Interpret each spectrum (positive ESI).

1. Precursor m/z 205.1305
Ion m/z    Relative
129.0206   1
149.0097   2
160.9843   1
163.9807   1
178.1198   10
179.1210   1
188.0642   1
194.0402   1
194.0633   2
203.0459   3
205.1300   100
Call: The ion is C10H18N2NaO+. Another ion of the same compound would help confirm this. RT = 3.4 min

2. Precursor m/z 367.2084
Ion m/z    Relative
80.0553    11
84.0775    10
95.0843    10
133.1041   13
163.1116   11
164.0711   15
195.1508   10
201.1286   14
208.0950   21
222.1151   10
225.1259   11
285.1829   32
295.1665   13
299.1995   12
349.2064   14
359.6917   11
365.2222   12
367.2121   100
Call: Fragments with one fitting formula: 163.1116 C11H15O+. Formula: undetermined. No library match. RT = 3.5 min

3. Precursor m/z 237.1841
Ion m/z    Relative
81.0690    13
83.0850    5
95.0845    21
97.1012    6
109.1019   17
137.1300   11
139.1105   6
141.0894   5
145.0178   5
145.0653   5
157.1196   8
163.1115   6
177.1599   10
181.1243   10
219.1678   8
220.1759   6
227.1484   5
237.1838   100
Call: The ion is C15H25O2+. RT = 3.5 min

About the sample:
Organism: Mus musculus
MS platform: Bruker impact HD (Q-TOF)
Preparation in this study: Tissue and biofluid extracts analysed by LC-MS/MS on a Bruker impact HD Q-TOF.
Run details: time: embryonic day 17.5
Data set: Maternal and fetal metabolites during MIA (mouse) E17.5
